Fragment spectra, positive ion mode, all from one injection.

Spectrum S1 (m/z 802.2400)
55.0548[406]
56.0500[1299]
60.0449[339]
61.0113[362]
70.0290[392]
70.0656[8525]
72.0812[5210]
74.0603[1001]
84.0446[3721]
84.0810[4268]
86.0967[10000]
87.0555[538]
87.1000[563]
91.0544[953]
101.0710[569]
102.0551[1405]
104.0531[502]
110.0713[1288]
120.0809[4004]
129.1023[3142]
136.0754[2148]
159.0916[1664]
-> By mass alone: 159.0916 C10H11N2+, 129.1023 C6H13N2O+, 120.0809 C8H10N+, 110.0713 C5H8N3+, 102.0551 C4H8NO2+, 101.0710 C4H9N2O+, 91.0544 C7H7+, 87.0555 C3H7N2O+, 86.0967 C5H12N+, 84.0810 C5H10N+, 84.0446 C4H6NO+, 74.0603 C3H8NO+, 72.0812 C4H10N+, 70.0656 C4H8N+, 56.0500 C3H6N+. Possible markers: 159.0916 (tryptophan immonium), 120.0809 (phenylalanine immonium), 86.0967 (leucine or isoleucine immonium). Observed at 287 s.

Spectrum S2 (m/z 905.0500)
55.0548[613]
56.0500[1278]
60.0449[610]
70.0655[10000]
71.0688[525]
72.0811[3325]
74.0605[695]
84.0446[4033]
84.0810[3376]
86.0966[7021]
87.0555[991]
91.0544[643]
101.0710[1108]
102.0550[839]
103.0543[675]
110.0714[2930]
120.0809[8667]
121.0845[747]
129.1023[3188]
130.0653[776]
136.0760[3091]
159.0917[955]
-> By mass alone: 159.0917 C10H11N2+, 136.0760 C8H10NO+, 130.0653 C9H8N+, 129.1023 C6H13N2O+, 120.0809 C8H10N+, 110.0714 C5H8N3+, 103.0543 C8H7+, 102.0550 C4H8NO2+, 101.0710 C4H9N2O+, 91.0544 C7H7+, 87.0555 C3H7N2O+, 86.0966 C5H12N+, 84.0810 C5H10N+, 84.0446 C4H6NO+, 74.0605 C3H8NO+, 72.0811 C4H10N+, 70.0655 C4H8N+, 60.0449 C2H6NO+, 56.0500 C3H6N+, 55.0548 C4H7+. Possible markers: 136.0760 (tyrosine immonium), 120.0809 (phenylalanine immonium), 110.0714 (histidine immonium). Observed at 307 s.

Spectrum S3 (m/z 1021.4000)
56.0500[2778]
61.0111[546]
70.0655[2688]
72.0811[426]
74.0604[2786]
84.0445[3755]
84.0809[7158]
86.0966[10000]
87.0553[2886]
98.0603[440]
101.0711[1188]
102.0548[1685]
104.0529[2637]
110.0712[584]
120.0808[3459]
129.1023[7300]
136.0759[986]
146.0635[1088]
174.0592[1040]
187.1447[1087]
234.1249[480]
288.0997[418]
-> By mass alone: 136.0759 C8H10NO+, 129.1023 C6H13N2O+, 120.0808 C8H10N+, 110.0712 C5H8N3+, 102.0548 C4H8NO2+, 101.0711 C4H9N2O+, 87.0553 C3H7N2O+, 86.0966 C5H12N+, 84.0809 C5H10N+, 84.0445 C4H6NO+, 74.0604 C3H8NO+, 70.0655 C4H8N+, 56.0500 C3H6N+. Possible markers: 120.0808 (phenylalanine immonium), 86.0966 (leucine or isoleucine immonium), 84.0809 (lysine or pipecolate immonium). Observed at 722 s.

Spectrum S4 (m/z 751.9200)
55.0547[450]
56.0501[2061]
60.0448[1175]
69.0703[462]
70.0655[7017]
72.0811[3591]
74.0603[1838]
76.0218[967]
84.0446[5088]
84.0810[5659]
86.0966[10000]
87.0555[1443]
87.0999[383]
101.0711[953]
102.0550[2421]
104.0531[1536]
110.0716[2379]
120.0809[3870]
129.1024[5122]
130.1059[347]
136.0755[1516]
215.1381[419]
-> By mass alone: 129.1024 C6H13N2O+, 120.0809 C8H10N+, 110.0716 C5H8N3+, 102.0550 C4H8NO2+, 101.0711 C4H9N2O+, 87.0555 C3H7N2O+, 86.0966 C5H12N+, 84.0810 C5H10N+, 84.0446 C4H6NO+, 74.0603 C3H8NO+, 72.0811 C4H10N+, 70.0655 C4H8N+, 60.0448 C2H6NO+, 56.0501 C3H6N+. Possible markers: 120.0809 (phenylalanine immonium), 110.0716 (histidine immonium), 86.0966 (leucine or isoleucine immonium). Observed at 304 s.

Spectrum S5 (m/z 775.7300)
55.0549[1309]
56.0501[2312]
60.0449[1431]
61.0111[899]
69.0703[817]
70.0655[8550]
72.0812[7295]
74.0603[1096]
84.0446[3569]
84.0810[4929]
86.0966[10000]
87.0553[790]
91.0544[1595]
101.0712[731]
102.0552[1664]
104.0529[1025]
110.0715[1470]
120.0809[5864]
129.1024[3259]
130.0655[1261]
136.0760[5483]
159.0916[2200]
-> By mass alone: 159.0916 C10H11N2+, 136.0760 C8H10NO+, 130.0655 C9H8N+, 129.1024 C6H13N2O+, 120.0809 C8H10N+, 110.0715 C5H8N3+, 102.0552 C4H8NO2+, 101.0712 C4H9N2O+, 91.0544 C7H7+, 87.0553 C3H7N2O+, 86.0966 C5H12N+, 84.0810 C5H10N+, 84.0446 C4H6NO+, 74.0603 C3H8NO+, 72.0812 C4H10N+, 70.0655 C4H8N+, 69.0703 C5H9+, 60.0449 C2H6NO+, 56.0501 C3H6N+, 55.0549 C4H7+. Possible markers: 159.0916 (tryptophan immonium), 136.0760 (tyrosine immonium), 120.0809 (phenylalanine immonium). Observed at 289 s.

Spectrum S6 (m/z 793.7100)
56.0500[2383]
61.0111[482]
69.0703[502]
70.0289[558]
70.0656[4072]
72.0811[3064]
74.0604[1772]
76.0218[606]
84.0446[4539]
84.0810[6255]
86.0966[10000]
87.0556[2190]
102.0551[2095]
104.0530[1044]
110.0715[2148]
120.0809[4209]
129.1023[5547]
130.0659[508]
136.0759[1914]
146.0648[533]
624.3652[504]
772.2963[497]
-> By mass alone: 136.0759 C8H10NO+, 130.0659 C9H8N+, 129.1023 C6H13N2O+, 120.0809 C8H10N+, 110.0715 C5H8N3+, 102.0551 C4H8NO2+, 87.0556 C3H7N2O+, 86.0966 C5H12N+, 84.0810 C5H10N+, 84.0446 C4H6NO+, 74.0604 C3H8NO+, 72.0811 C4H10N+, 70.0656 C4H8N+, 70.0289 C3H4NO+, 69.0703 C5H9+, 56.0500 C3H6N+. Possible markers: 136.0759 (tyrosine immonium), 120.0809 (phenylalanine immonium), 110.0715 (histidine immonium). Observed at 359 s.

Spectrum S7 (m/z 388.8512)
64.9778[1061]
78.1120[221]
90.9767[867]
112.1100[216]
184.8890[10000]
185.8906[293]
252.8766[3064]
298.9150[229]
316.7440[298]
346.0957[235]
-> Likely inorganic or metal-containing ion. Confidence 0.80. Observed at 708 s.

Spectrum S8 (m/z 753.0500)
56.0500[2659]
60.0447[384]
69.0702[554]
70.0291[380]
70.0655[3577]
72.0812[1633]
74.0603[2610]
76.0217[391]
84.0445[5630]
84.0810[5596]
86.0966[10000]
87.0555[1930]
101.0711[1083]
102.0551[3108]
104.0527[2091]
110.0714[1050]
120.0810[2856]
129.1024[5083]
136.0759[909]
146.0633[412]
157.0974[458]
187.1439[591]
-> By mass alone: 136.0759 C8H10NO+, 129.1024 C6H13N2O+, 120.0810 C8H10N+, 110.0714 C5H8N3+, 102.0551 C4H8NO2+, 101.0711 C4H9N2O+, 87.0555 C3H7N2O+, 86.0966 C5H12N+, 84.0810 C5H10N+, 84.0445 C4H6NO+, 74.0603 C3H8NO+, 72.0812 C4H10N+, 70.0655 C4H8N+, 69.0702 C5H9+, 56.0500 C3H6N+. Possible markers: 120.0810 (phenylalanine immonium), 86.0966 (leucine or isoleucine immonium), 84.0810 (lysine or pipecolate immonium). Observed at 717 s.

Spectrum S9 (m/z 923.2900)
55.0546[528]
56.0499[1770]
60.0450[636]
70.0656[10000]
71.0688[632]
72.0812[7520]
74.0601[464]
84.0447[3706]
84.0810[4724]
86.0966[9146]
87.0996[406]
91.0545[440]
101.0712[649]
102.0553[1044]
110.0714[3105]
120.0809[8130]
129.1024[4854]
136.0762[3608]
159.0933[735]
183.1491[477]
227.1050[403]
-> By mass alone: 136.0762 C8H10NO+, 129.1024 C6H13N2O+, 120.0809 C8H10N+, 110.0714 C5H8N3+, 102.0553 C4H8NO2+, 101.0712 C4H9N2O+, 86.0966 C5H12N+, 84.0810 C5H10N+, 84.0447 C4H6NO+, 72.0812 C4H10N+, 70.0656 C4H8N+, 60.0450 C2H6NO+, 56.0499 C3H6N+, 55.0546 C4H7+. Possible markers: 136.0762 (tyrosine immonium), 120.0809 (phenylalanine immonium), 110.0714 (histidine immonium). Observed at 327 s.

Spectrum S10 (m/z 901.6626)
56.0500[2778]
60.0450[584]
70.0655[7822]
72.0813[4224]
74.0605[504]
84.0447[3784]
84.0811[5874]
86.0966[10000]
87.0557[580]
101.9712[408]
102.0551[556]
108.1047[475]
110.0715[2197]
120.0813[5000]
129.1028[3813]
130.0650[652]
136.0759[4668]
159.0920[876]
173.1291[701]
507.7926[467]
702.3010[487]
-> By mass alone: 173.1291 C8H17N2O2+, 159.0920 C10H11N2+, 136.0759 C8H10NO+, 130.0650 C9H8N+, 129.1028 C6H13N2O+, 120.0813 C8H10N+, 110.0715 C5H8N3+, 102.0551 C4H8NO2+, 87.0557 C3H7N2O+, 86.0966 C5H12N+, 84.0811 C5H10N+, 84.0447 C4H6NO+, 74.0605 C3H8NO+, 72.0813 C4H10N+, 70.0655 C4H8N+, 60.0450 C2H6NO+, 56.0500 C3H6N+. Possible markers: 136.0759 (tyrosine immonium), 120.0813 (phenylalanine immonium), 110.0715 (histidine immonium). Observed at 340 s.

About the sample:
Species: Mus musculus
Instrument: Q Exactive
Study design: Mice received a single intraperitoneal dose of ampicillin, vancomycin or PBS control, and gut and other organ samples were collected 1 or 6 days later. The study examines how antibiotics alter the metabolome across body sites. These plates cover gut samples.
This injection: method: reverse phase C18, positive ESI, Q Exactive; extract: methanol-water (1:1); material: liver
Project: ABX 3D Mouse Plates 1-16
Repository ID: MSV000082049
